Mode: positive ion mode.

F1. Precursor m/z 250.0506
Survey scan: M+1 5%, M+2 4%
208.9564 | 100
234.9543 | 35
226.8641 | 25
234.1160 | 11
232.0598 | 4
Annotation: Likely inorganic or metal-containing ion. Estimated probability 0.80. Retention 11.1 min. Energy setting: 35.

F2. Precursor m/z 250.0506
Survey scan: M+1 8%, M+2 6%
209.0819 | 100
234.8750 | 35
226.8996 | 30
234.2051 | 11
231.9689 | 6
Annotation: Likely inorganic or metal-containing ion. This scan alone may not settle the call. Estimated probability 0.78. Retention 11.2 min. Energy setting: 35.

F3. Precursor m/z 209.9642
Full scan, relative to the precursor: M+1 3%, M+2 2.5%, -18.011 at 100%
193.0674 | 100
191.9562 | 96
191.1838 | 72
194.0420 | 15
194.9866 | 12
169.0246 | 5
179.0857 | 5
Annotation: Likely inorganic or metal-containing ion. This scan alone may not settle the call. Estimated probability 0.78. Retention 11.4 min. Energy setting: 35.

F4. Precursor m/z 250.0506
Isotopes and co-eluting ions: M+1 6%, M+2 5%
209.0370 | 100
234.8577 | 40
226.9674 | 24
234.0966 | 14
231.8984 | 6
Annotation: Likely inorganic or metal-containing ion. This scan alone may not settle the call. Estimated probability 0.78. Retention 11.8 min. Energy setting: 35.

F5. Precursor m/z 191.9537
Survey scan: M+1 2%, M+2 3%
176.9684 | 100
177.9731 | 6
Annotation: Likely inorganic or metal-containing ion. This scan alone may not settle the call. Estimated probability 0.78. Retention 11.1 min. Energy setting: 35.

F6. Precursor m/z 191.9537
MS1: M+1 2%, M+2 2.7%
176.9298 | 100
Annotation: Likely inorganic or metal-containing ion. This scan alone may not settle the call. Estimated probability 0.78. Retention 11.1 min. Energy setting: 35.

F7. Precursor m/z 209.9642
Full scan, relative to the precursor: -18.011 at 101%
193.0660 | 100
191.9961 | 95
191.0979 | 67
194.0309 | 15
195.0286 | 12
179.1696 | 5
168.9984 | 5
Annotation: Likely inorganic or metal-containing ion. This scan alone may not settle the call. Estimated probability 0.78. Retention 11.3 min. Energy setting: 35.

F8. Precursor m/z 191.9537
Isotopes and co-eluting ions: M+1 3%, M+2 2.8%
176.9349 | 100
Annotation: Likely inorganic or metal-containing ion. This scan alone may not settle the call. Estimated probability 0.78. Retention 11.1 min. Energy setting: 35.

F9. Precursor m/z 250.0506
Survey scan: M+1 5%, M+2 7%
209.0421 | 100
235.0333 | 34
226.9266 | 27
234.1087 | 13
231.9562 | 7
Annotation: Likely inorganic or metal-containing ion. This scan alone may not settle the call. Estimated probability 0.78. Retention 11.5 min. Energy setting: 35.

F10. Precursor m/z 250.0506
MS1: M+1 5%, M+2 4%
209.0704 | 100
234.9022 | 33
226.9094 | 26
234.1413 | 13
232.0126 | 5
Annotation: Likely inorganic or metal-containing ion. This scan alone may not settle the call. Estimated probability 0.78. Retention 11.5 min. Energy setting: 35.

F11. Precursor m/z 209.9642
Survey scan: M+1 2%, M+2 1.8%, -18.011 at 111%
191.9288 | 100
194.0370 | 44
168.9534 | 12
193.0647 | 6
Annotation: Likely inorganic or metal-containing ion. This scan alone may not settle the call. Estimated probability 0.78. Retention 11.2 min. Energy setting: 35.

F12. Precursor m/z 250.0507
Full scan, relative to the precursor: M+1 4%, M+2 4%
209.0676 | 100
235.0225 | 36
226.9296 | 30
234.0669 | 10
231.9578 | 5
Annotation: Likely inorganic or metal-containing ion. This scan alone may not settle the call. Estimated probability 0.78. Retention 11.6 min. Energy setting: 35.

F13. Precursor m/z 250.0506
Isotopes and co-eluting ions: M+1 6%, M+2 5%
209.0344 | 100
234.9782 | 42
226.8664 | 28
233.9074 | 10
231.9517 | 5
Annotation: Likely inorganic or metal-containing ion. This scan alone may not settle the call. Estimated probability 0.78. Retention 11.1 min. Energy setting: 35.

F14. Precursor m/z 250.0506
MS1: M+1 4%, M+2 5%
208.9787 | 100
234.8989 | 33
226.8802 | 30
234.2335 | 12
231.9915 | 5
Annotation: Likely inorganic or metal-containing ion. Estimated probability 0.65. Retention 11.3 min. Energy setting: 35.

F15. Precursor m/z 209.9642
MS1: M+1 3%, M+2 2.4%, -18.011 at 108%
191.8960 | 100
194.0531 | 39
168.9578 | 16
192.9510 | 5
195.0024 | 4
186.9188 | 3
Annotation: Likely inorganic or metal-containing ion. This scan alone may not settle the call. Estimated probability 0.78. Retention 11.2 min. Energy setting: 35.

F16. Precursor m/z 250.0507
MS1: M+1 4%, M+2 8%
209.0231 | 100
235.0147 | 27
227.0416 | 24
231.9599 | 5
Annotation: Likely inorganic or metal-containing ion. This scan alone may not settle the call. Estimated probability 0.78. Retention 11.2 min. Energy setting: 35.

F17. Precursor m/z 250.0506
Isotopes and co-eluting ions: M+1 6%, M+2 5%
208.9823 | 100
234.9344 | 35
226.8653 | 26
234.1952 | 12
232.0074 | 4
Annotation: Likely inorganic or metal-containing ion. This scan alone may not settle the call. Estimated probability 0.78. Retention 11.4 min. Energy setting: 35.

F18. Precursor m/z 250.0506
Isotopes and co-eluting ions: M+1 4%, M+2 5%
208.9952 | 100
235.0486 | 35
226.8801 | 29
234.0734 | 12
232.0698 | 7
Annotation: Likely inorganic or metal-containing ion. This scan alone may not settle the call. Estimated probability 0.78. Retention 11.7 min. Energy setting: 35.

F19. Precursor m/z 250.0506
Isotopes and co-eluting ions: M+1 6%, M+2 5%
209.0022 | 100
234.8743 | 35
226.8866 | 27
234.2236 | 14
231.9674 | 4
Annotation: Likely inorganic or metal-containing ion. This scan alone may not settle the call. Estimated probability 0.78. Retention 11.4 min. Energy setting: 35.

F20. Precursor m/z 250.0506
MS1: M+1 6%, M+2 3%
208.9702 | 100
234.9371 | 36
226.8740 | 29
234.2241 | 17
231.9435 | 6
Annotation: Likely inorganic or metal-containing ion. Estimated probability 0.65. Retention 11.2 min. Energy setting: 35.

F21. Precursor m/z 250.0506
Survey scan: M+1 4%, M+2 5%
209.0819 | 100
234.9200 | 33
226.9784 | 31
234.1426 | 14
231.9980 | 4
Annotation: Likely inorganic or metal-containing ion. This scan alone may not settle the call. Estimated probability 0.78. Retention 11.7 min. Energy setting: 35.

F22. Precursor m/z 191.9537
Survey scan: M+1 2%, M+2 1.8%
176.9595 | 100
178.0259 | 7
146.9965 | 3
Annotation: Likely inorganic or metal-containing ion. This scan alone may not settle the call. Estimated probability 0.78. Retention 11.2 min. Energy setting: 35.

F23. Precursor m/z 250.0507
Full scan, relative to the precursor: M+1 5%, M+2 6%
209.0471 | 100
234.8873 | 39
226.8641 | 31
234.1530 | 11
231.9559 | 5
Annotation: Likely inorganic or metal-containing ion. This scan alone may not settle the call. Estimated probability 0.78. Retention 11.5 min. Energy setting: 35.

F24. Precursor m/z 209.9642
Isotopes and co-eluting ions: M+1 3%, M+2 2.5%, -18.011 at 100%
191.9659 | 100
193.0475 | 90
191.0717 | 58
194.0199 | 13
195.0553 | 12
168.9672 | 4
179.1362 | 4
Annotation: Likely inorganic or metal-containing ion. This scan alone may not settle the call. Estimated probability 0.78. Retention 11.1 min. Energy setting: 35.

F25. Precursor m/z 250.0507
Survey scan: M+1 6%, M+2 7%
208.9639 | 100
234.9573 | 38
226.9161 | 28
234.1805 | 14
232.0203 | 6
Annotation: Likely inorganic or metal-containing ion. Estimated probability 0.80. Retention 11.8 min. Energy setting: 35.

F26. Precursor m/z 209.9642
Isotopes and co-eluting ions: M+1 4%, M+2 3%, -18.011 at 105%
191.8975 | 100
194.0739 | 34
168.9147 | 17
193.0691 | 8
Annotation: Likely inorganic or metal-containing ion. Estimated probability 0.80. Retention 11.2 min. Energy setting: 35.

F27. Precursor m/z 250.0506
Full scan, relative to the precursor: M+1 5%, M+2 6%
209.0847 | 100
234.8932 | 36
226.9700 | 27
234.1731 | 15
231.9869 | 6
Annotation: Likely inorganic or metal-containing ion. This scan alone may not settle the call. Estimated probability 0.78. Retention 11.6 min. Energy setting: 35.

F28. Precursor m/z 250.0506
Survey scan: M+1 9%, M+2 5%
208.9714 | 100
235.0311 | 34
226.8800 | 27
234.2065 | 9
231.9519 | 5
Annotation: Likely inorganic or metal-containing ion. This scan alone may not settle the call. Estimated probability 0.78. Retention 11.3 min. Energy setting: 35.

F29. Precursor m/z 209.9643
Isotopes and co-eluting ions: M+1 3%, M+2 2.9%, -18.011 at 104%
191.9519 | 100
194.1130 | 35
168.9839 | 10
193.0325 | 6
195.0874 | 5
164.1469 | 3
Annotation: Likely inorganic or metal-containing ion. This scan alone may not settle the call. Estimated probability 0.78. Retention 11.3 min. Energy setting: 35.

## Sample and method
Mass spectrometer: LTQ-Orbitrap XL (Thermo Fisher Scientific)
Run details: blank injection
Title: Physcomitrella patens metabolite analysis using stable isotopes
